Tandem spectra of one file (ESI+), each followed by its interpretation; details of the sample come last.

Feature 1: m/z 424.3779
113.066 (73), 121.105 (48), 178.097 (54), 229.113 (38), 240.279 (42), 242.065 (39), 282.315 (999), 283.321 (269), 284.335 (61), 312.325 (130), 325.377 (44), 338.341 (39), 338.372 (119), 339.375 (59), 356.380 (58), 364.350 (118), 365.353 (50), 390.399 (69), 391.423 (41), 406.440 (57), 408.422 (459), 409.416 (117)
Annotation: Tentative composition C26H50NO3+. RT = 555 s

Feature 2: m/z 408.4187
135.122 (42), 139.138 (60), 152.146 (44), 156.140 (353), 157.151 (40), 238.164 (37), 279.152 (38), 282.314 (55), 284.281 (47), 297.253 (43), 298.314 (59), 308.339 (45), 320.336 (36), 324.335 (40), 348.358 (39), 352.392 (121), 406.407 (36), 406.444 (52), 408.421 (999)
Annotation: Tentative composition C27H54NO+. RT = 571 s

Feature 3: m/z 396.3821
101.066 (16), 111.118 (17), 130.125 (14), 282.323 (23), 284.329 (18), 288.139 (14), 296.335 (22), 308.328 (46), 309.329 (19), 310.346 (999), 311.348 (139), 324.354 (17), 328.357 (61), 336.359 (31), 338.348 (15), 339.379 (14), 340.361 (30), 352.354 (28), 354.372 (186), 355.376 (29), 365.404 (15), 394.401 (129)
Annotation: Tentative composition C25H50NO2+. This scan alone may not settle the call. RT = 579 s

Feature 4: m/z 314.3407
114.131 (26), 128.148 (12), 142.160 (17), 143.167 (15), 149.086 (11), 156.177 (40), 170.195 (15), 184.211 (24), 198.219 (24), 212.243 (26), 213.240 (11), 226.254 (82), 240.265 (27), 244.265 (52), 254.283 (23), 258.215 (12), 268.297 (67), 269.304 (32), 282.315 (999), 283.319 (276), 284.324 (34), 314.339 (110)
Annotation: Tentative composition C20H44NO+. This scan alone may not settle the call. RT = 584 s

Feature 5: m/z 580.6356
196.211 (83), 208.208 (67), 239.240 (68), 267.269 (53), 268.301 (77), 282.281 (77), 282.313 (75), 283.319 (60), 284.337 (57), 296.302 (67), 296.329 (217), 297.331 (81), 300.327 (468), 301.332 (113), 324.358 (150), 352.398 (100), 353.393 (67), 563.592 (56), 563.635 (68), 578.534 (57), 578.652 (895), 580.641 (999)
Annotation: Tentative composition C39H82NO+. This scan alone may not settle the call. RT = 605 s

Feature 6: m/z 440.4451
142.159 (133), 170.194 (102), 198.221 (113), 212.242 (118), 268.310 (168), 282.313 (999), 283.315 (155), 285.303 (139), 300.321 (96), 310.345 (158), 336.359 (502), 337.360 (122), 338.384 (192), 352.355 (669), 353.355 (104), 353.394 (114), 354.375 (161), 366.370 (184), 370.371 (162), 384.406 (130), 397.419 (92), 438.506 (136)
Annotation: Tentative composition C28H58NO2+. RT = 606 s

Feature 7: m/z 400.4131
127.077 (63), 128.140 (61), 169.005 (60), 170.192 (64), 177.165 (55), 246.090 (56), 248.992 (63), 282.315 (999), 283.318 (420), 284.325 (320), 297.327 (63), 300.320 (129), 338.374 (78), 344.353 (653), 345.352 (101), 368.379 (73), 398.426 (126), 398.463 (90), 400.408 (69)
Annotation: Losses from the precursor: C4H8 to 344.353. Fragments with one fitting formula: 170.192 C11H24N+, 127.077 C7H11O2+. RT = 619 s

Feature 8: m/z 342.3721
100.117 (57), 114.131 (46), 128.150 (37), 142.137 (28), 156.175 (63, C10H22N+), 164.047 (44), 184.202 (46), 198.207 (30), 198.226 (27), 212.240 (47, C14H30N+), 226.255 (98, C15H32N+), 240.272 (32), 241.277 (30), 254.284 (999, C17H36N+ loss of C5H12O), 255.287 (144), 256.303 (152, C17H38N+ loss of C5H10O), 272.297 (640, C17H38NO+ loss of C5H10), 273.296 (145), 282.315 (247), 310.347 (112, C21H44N+ loss of CH4O), 340.393 (876), 342.373 (90, precursor)
Annotation: Tentative composition C22H48NO+. The call may need more than this one scan. Estimated probability 0.53. RT = 624 s

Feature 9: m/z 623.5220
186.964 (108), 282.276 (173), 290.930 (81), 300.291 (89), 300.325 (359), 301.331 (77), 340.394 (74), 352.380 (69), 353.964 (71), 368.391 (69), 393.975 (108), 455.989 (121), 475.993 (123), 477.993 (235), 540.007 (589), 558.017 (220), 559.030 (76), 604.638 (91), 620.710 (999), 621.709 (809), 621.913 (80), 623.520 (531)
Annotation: Likely inorganic or metal-containing ion. Estimated probability 0.80. RT = 624 s

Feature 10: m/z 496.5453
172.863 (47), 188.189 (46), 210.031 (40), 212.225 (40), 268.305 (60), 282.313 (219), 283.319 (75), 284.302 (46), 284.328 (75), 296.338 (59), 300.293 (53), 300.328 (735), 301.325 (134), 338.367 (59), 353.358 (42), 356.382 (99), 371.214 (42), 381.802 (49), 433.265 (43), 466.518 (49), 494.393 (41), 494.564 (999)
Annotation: The ion is C33H70NO+. This scan alone may not settle the call. RT = 627 s

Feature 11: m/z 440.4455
102.105 (53), 268.300 (144, C18H38N+), 282.322 (239), 283.322 (75), 284.331 (999, C19H42N+), 285.335 (59), 298.309 (88), 300.321 (293), 301.328 (143), 323.341 (54), 328.361 (178, C21H46NO+), 336.373 (63), 338.375 (143), 352.359 (63, C23H46NO+ loss of C5H12O), 352.392 (111), 354.367 (105), 380.420 (53), 382.407 (63, C25H52NO+ loss of C3H6O), 383.406 (63), 438.208 (55), 438.438 (78), 438.514 (72)
Annotation: Tentative composition C28H58NO2+. Estimated probability 0.71. RT = 638 s

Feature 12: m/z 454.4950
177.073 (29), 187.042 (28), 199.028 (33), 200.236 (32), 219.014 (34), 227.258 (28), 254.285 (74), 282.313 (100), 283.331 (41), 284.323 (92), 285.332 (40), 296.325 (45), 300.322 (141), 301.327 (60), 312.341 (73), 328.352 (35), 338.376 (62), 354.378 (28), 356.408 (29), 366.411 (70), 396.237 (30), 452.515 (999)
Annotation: Tentative composition C30H64NO+. This scan alone may not settle the call. Some main peaks are unassigned, so the spectrum may be mixed. RT = 679 s

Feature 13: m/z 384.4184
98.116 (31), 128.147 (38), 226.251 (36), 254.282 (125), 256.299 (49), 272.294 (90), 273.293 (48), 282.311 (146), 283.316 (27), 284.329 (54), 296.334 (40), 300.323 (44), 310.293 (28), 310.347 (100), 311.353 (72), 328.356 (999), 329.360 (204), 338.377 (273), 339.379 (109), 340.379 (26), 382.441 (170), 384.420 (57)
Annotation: Tentative composition C25H54NO+. This scan alone may not settle the call. RT = 716 s

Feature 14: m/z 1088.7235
105.072 (35), 158.968 (31), 200.959 (31), 226.955 (157, C3HNO11+•), 248.864 (31), 282.284 (53), 298.168 (29), 298.976 (30), 300.290 (31), 403.028 (31), 420.884 (42), 437.325 (29), 527.719 (29), 666.501 (47), 666.558 (48), 666.636 (999), 667.076 (32), 667.638 (468), 668.633 (93), 788.495 (29), 799.856 (28), 914.557 (31)
Annotation: Tentative composition C54H107NO18P+. Class: Sphingolipids. Estimated probability 0.73. RT = 739 s

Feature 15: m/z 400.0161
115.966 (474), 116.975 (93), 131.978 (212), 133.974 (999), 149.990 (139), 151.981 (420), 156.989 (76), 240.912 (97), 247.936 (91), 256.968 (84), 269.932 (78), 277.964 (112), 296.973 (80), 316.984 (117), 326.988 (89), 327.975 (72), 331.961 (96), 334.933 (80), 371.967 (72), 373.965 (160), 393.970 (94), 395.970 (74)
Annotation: Likely inorganic or metal-containing ion. Estimated probability 0.80. RT = 776 s

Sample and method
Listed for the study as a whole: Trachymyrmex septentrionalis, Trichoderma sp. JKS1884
Mass spectrometer: maXis
Material: ants
Time: day 4
Treatment: Trichoderma sp. JKS1884
Extract: dichloromethane:methanol 2:1
Data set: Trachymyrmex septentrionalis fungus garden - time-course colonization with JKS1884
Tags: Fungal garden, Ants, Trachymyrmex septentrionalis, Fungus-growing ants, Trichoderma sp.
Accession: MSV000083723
